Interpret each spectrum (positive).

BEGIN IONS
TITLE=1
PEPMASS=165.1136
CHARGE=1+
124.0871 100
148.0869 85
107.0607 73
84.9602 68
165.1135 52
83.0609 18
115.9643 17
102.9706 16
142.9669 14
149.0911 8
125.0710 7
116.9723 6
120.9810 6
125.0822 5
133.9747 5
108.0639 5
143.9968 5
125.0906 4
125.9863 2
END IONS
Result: Fragment formulas: 148.0869 C8H10N3+, 124.0871 C6H10N3+, 107.0607 C6H7N2+, 83.0609 C4H7N2+. Best ion formula, uncertain: C8H13N4+. Confidence 0.67. tR 7.8 min.

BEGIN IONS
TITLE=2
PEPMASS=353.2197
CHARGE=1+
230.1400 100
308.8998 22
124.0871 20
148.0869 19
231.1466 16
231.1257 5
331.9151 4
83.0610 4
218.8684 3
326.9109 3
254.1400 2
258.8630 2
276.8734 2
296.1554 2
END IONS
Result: Likely magnesium adduct ion: MgC13H35N3O4S+. Confidence 0.71. tR 7.8 min.

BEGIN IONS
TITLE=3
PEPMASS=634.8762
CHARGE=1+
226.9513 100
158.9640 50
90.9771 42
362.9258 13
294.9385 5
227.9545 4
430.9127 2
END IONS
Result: Reads as inorganic or metal-containing ion. Confidence 0.80. tR 7.8 min.

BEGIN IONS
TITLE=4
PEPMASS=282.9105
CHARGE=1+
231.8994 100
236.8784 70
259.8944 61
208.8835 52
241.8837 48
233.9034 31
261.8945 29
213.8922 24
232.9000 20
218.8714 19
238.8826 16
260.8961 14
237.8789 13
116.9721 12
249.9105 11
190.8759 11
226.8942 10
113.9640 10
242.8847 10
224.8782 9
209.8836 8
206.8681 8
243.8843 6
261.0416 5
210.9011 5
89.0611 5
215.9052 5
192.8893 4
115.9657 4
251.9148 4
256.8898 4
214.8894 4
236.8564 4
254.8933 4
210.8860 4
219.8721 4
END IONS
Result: Reads as inorganic or metal-containing ion. Confidence 0.80. tR 7.8 min.

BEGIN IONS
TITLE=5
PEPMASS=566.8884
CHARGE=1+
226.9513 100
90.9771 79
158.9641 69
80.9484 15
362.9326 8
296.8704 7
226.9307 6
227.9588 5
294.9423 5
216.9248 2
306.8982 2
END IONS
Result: Reads as inorganic or metal-containing ion. Confidence 0.80. tR 7.8 min.

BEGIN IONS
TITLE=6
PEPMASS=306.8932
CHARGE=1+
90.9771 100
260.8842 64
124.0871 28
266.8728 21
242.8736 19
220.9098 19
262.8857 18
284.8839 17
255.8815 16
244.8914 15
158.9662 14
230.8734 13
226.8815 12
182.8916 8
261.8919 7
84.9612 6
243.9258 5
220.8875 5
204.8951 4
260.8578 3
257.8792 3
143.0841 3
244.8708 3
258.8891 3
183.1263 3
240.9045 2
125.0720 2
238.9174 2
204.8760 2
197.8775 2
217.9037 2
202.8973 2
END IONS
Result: Reads as inorganic or metal-containing ion. Confidence 0.80. tR 7.8 min.

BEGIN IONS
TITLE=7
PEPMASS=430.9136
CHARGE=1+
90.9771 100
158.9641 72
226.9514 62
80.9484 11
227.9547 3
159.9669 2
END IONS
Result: Likely salt cluster ion: C6H6O12Na7+. Confidence 0.84. tR 7.8 min.

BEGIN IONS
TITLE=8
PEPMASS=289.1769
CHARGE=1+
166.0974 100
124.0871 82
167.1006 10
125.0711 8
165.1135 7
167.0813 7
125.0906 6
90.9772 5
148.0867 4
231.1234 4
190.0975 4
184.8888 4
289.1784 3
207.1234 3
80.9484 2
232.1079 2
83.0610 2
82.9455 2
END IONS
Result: Best ion formula, uncertain: C14H21N6O+. This ion alone may not settle the call. Confidence 0.60. tR 7.8 min.

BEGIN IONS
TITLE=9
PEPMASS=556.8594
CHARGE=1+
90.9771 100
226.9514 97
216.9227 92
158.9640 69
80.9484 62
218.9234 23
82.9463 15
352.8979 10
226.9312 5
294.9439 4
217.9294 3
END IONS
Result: Reads as inorganic or metal-containing ion. Confidence 0.80. tR 7.8 min.

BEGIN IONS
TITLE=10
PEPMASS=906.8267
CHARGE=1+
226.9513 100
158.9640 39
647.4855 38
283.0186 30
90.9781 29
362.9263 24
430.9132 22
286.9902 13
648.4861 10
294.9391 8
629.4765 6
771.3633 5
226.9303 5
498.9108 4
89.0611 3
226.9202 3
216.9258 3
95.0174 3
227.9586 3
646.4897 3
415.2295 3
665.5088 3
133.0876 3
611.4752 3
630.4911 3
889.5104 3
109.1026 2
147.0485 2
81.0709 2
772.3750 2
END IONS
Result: Likely salt cluster ion: C13H9O22F6Na12+. This scan alone may not settle the call. Confidence 0.70. tR 7.8 min.

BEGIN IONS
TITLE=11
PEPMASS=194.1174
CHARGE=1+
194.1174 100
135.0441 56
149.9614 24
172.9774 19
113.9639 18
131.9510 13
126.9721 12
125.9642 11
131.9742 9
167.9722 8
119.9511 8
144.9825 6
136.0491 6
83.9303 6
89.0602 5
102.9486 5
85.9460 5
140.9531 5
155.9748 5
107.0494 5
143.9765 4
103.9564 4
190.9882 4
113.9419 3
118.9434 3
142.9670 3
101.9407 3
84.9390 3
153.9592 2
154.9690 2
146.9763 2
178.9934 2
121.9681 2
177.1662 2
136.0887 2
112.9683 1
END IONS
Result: Best ion formula, uncertain: C11H16NO2+. This scan alone may not settle the call. tR 7.8 min.

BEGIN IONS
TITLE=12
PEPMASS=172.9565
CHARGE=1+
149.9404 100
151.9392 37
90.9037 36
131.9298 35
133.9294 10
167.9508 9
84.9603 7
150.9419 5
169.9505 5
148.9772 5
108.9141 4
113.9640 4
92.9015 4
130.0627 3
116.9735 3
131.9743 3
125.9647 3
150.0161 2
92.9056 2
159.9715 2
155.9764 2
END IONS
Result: Reads as inorganic or metal-containing ion. Confidence 0.80. tR 7.8 min.

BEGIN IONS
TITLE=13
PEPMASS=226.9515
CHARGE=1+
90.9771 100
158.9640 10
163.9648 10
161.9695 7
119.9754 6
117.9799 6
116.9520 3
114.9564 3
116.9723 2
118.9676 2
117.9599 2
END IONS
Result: Reads as inorganic or metal-containing ion. Confidence 0.80. tR 7.8 min.

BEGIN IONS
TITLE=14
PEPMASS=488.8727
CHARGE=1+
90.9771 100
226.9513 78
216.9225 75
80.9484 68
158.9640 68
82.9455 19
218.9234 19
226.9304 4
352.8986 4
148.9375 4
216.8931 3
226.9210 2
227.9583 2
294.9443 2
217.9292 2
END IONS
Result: Reads as inorganic or metal-containing ion. Confidence 0.80. tR 7.8 min.

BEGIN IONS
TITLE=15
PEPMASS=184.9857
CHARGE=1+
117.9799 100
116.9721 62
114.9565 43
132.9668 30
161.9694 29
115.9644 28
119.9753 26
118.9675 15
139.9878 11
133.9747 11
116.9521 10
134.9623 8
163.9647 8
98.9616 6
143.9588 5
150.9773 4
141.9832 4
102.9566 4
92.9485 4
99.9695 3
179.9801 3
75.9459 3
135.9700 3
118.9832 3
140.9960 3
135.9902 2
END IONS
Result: Reads as inorganic or metal-containing ion. Confidence 0.80. tR 7.8 min.

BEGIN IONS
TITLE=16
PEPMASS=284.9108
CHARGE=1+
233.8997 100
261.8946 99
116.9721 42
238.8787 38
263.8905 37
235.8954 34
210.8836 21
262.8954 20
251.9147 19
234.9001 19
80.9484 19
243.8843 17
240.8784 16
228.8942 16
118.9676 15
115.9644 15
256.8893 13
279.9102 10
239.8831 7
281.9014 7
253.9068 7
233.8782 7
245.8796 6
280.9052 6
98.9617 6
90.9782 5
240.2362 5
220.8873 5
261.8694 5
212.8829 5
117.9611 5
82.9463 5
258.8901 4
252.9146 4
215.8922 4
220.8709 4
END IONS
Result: Reads as inorganic or metal-containing ion. Confidence 0.80. tR 7.8 min.

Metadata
Listed for the study as a whole: Homo sapiens, environmental samples
Instrument: Orbitrap (Q-Exactive)
Study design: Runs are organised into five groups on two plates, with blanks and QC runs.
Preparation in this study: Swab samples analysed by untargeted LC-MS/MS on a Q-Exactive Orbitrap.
This injection: material: swab
Accession: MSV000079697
